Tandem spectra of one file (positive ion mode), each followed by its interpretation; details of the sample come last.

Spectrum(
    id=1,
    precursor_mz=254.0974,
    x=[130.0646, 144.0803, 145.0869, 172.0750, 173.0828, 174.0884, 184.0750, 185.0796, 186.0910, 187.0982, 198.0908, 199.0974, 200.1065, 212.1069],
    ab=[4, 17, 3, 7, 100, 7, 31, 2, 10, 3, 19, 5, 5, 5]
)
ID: Formula candidates: C16H13FNO+ (score 0.33, explains 71%). Retention time: 599 s.

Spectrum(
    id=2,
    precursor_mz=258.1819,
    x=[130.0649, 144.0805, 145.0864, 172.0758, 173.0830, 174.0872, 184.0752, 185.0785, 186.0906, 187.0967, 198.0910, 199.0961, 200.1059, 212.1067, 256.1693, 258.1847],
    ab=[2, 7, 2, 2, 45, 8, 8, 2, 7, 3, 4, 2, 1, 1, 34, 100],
    ion=["", "C10H10N+ loss of C7H14O", "", "", "", "", "", "", "C12H12NO+ loss of C5H12", "", "", "", "", "", "", "C17H24NO+ (precursor)"]
)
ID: [M+H]+ of C17H23NO, probably HMHQ, CCCCCCCc1[nH]c2ccccc2c(=O)c1C. Class: Quinolines and derivatives. Retention time: 599 s.
Candidates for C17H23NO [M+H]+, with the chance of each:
80% HMHQ, CCCCCCCc1[nH]c2ccccc2c(=O)c1C
20% other

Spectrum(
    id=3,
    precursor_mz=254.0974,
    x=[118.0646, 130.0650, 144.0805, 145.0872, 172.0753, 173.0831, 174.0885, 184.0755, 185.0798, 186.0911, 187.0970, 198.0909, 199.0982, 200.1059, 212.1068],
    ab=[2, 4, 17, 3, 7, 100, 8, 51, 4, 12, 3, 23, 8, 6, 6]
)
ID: Small ions: 144.0805 C10H10N+. Formula candidates: C16H13FNO+ (score 0.35, explains 74%). Retention time: 600 s.

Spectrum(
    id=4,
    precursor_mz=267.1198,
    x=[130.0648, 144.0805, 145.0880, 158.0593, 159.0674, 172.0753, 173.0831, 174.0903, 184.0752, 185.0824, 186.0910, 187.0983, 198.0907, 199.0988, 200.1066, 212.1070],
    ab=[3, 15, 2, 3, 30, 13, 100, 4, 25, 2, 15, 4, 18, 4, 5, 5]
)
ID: Probably not a sample metabolite as such: calcium adduct ion, CaC8H23N2O5+. Retention time: 616 s.

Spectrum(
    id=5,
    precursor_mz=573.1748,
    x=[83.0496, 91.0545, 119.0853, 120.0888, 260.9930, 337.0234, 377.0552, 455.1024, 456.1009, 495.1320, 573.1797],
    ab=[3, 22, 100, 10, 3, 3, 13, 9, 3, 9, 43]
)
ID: Small ions: 119.0853 C9H11+, 91.0545 C7H7+. Often a marker: 91.0545 (benzyl or tropylium); isomers are possible. Retention time: 618 s.

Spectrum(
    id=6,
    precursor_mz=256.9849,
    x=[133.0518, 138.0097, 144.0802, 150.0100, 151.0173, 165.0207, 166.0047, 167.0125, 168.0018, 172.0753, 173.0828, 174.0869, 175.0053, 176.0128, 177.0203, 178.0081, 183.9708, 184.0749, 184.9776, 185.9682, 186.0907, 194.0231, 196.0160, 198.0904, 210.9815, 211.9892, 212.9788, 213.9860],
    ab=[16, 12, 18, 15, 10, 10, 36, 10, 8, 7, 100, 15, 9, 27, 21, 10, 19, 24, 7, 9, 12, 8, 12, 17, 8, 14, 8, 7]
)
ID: Losses from the precursor: HPO3 to 177.0203. Retention time: 619 s.

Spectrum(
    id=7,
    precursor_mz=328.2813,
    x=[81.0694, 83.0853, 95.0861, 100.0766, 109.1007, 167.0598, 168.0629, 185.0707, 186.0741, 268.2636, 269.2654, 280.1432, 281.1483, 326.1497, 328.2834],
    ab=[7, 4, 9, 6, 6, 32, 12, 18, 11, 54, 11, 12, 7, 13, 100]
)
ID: Composition C19H38NO3+; not identified further. Retention time: 619 s.

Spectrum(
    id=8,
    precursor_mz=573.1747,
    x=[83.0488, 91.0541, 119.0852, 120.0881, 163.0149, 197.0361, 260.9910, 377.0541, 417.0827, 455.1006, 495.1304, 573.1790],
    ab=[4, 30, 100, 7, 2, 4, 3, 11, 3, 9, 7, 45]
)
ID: Small ions: 91.0541 C7H7+. Often a marker: 91.0541 (benzyl or tropylium); isomers are possible. Formula candidates: C20H33N2O17+ (score 0.11, explains 100%). Retention time: 620 s.

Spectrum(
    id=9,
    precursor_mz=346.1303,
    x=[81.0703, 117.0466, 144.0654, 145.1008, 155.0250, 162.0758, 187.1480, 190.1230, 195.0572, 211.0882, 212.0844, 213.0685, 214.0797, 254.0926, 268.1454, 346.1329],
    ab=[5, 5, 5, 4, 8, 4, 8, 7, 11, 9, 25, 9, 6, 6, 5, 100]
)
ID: Small ions: 144.0654 C6H10NO3+, 81.0703 C6H9+. Formula candidates: C17H21N3O3P+ (score 0.09, explains 95%). Retention time: 623 s.

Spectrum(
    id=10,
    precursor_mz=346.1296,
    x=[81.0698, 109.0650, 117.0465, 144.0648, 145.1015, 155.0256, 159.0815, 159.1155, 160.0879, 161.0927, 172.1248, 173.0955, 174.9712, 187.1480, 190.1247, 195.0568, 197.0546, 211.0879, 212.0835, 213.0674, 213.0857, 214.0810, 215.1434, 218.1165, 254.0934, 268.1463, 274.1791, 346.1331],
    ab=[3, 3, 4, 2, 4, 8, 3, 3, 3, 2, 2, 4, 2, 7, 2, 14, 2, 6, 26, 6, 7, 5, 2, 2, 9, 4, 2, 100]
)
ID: Probably not a sample metabolite as such: calcium adduct ion, CaC14H27N2O3Cl+. Retention time: 625 s.

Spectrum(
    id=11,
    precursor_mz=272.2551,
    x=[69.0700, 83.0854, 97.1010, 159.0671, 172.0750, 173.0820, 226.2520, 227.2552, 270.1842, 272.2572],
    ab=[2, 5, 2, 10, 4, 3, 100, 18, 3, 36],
    ion=["", "C6H11+ loss of C10H23NO2", "", "", "", "", "C15H32N+ loss of CH2O2", "", "", "C16H34NO2+ (precursor)"]
)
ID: [M+H]+ of C16H33NO2; a weak lead is 2-aminohexadecanoic acid, CCCCCCCCCCCCCCC(N)C(=O)O or something close to it. Class: Carboxylic acids and derivatives. Retention time: 628 s.
Candidates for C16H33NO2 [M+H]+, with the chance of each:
52% 2-aminohexadecanoic acid, CCCCCCCCCCCCCCC(N)C(=O)O
48% other

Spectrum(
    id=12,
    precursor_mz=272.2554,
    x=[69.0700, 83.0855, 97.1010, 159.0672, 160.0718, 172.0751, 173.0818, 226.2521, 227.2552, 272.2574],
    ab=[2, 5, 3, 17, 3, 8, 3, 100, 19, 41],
    ion=["", "C6H11+ loss of C10H23NO2", "", "", "", "", "", "C15H32N+ loss of CH2O2", "", "C16H34NO2+ (precursor)"]
)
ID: Best ion formula, uncertain: C16H34NO2+. This scan alone may not settle the call. Retention time: 630 s.
Candidates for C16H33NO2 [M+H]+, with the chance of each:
27% 2-aminohexadecanoic acid, CCCCCCCCCCCCCCC(N)C(=O)O
73% other

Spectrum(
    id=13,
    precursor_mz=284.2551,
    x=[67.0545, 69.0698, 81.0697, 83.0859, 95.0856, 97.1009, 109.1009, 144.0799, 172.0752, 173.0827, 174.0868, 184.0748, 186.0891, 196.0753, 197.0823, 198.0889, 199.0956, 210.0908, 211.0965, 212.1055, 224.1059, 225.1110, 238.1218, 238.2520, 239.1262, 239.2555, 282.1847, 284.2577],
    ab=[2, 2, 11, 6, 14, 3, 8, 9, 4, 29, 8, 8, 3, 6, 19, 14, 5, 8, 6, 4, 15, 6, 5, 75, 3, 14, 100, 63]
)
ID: C17H34NO2+; most likely C17H33NO2 as [M+H]+. No structure assigned. Retention time: 630 s.

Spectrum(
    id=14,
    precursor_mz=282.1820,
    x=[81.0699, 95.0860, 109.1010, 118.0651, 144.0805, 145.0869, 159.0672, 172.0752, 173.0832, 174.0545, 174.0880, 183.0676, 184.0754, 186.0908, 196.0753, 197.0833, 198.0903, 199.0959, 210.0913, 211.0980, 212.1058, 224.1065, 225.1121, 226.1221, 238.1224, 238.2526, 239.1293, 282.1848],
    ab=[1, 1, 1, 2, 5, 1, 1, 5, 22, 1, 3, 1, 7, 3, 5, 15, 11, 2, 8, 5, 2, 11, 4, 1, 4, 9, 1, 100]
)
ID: Small ions: 144.0805 C10H10N+, 118.0651 C8H8N+, 95.0860 C7H11+, 81.0699 C6H9+. Retention time: 631 s.

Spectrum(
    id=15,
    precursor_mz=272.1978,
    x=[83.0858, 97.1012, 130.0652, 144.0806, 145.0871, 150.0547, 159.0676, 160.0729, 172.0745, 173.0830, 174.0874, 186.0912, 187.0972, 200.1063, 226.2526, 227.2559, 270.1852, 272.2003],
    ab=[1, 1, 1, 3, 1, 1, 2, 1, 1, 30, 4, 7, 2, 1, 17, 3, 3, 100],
    ion=["", "", "", "C10H10N+ loss of C8H16O", "", "", "", "", "", "", "", "C12H12NO+ loss of C6H14", "", "", "", "", "", "C18H26NO+ (precursor)"]
)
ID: [M+H]+ of C18H25NO; a weak lead is 3-methyl-2-octyl-1H-quinolin-4-one, CCCCCCCCc1[nH]c2ccccc2c(=O)c1C or something close to it. Class: Quinolines and derivatives. Retention time: 645 s.
Candidates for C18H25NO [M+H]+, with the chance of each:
42% 3-methyl-2-octyl-1H-quinolin-4-one, CCCCCCCCc1[nH]c2ccccc2c(=O)c1C
6% 3-methyl-2-(3-methylheptyl)-1H-quinolin-4-one, CCCCC(C)CCc1[nH]c2ccccc2c(=O)c1C
4% 2-methyl-3-octyl-1H-quinolin-4-one, CCCCCCCCc1c(C)[nH]c2ccccc2c1=O
4% 1-methyl-2-octylquinolin-4-one, CCCCCCCCc1cc(=O)c2ccccc2n1C
44% other

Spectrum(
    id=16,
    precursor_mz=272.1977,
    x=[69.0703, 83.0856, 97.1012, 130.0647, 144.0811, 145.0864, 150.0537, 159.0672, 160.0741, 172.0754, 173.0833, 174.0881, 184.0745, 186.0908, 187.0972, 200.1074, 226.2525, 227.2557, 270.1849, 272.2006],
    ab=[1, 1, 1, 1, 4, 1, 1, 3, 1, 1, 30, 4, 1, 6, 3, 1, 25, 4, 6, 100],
    ion=["", "C6H11+ loss of C12H15NO", "", "", "C10H10N+ loss of C8H16O", "", "", "", "C10H10NO+ loss of C8H16", "C11H10NO+ loss of C7H16", "", "", "", "C12H12NO+ loss of C6H14", "", "C13H14NO+ loss of C5H12", "", "", "", "C18H26NO+ (precursor)"]
)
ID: [M+H]+ of C18H25NO; a weak lead is 3-methyl-2-octyl-1H-quinolin-4-one, CCCCCCCCc1[nH]c2ccccc2c(=O)c1C or something close to it. Class: Quinolines and derivatives. Retention time: 646 s.
Candidates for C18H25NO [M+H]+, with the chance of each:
42% 3-methyl-2-octyl-1H-quinolin-4-one, CCCCCCCCc1[nH]c2ccccc2c(=O)c1C
6% 3-methyl-2-(3-methylheptyl)-1H-quinolin-4-one, CCCCC(C)CCc1[nH]c2ccccc2c(=O)c1C
4% 2-methyl-3-octyl-1H-quinolin-4-one, CCCCCCCCc1c(C)[nH]c2ccccc2c1=O
4% 1-methyl-2-octylquinolin-4-one, CCCCCCCCc1cc(=O)c2ccccc2n1C
44% other

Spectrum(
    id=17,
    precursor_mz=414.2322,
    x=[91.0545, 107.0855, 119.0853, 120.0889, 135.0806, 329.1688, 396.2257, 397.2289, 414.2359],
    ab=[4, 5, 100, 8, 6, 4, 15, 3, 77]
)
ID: Small ions: 119.0853 C9H11+, 107.0855 C8H11+. Formula candidates: C17H36NO10+ (score 0.33, explains 90%). Retention time: 646 s.

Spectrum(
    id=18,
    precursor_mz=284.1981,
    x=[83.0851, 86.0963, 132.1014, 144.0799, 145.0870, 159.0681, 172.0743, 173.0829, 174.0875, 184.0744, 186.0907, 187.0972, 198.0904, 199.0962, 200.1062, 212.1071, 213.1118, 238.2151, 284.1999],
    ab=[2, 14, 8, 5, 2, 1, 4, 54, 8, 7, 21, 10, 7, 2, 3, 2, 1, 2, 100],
    ion=["", "C5H12N+ loss of C14H14O", "", "C10H10N+ loss of C9H16O", "", "", "C11H10NO+ loss of C8H16", "", "", "C12H10NO+ loss of C7H16", "C12H12NO+ loss of C7H14", "", "C13H12NO+ loss of C6H14", "", "C13H14NO+ loss of C6H12", "", "", "", "C19H26NO+ (precursor)"]
)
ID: Tentatively 3-methyl-2-[(E)-non-2-enyl]-1H-quinolin-4-one, CCCCCCC=CCc1[nH]c2ccccc2c(=O)c1C (C19H25NO, [M+H]+). Class: Quinolines and derivatives. Retention time: 650 s.
Candidates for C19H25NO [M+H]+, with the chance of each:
60% 3-methyl-2-[(E)-non-2-enyl]-1H-quinolin-4-one, CCCCCCC=CCc1[nH]c2ccccc2c(=O)c1C
6% 2-methyl-3-[(Z)-non-2-enyl]-1H-quinolin-4-one, CCCCCCC=CCc1c(C)[nH]c2ccccc2c1=O
34% other

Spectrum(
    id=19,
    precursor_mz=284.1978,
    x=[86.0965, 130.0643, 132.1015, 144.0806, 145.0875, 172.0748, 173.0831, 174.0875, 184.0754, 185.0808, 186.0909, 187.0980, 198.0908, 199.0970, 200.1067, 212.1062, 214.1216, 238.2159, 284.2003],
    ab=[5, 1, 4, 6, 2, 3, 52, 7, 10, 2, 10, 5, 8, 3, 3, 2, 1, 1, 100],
    ion=["C5H12N+ loss of C14H14O", "", "", "C10H10N+ loss of C9H16O", "", "C11H10NO+ loss of C8H16", "", "", "C12H10NO+ loss of C7H16", "", "C12H12NO+ loss of C7H14", "", "C13H12NO+ loss of C6H14", "", "C13H14NO+ loss of C6H12", "C14H14NO+ loss of C5H12", "", "", "C19H26NO+ (precursor)"]
)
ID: Tentatively 3-methyl-2-[(E)-non-2-enyl]-1H-quinolin-4-one, CCCCCCC=CCc1[nH]c2ccccc2c(=O)c1C (C19H25NO, [M+H]+). Class: Quinolines and derivatives. Retention time: 652 s.
Candidates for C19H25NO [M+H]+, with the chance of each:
62% 3-methyl-2-[(E)-non-2-enyl]-1H-quinolin-4-one, CCCCCCC=CCc1[nH]c2ccccc2c(=O)c1C
6% 2-methyl-3-[(Z)-non-2-enyl]-1H-quinolin-4-one, CCCCCCC=CCc1c(C)[nH]c2ccccc2c1=O
32% other

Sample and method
Sample origin: Burkholderia
Instrument: impact
Extract: ethyl acetate
Time: 48 h
Medium: LB
Study: Burkholderia trimethoprim LB
Keywords: Burkholderia, Trimethoprim
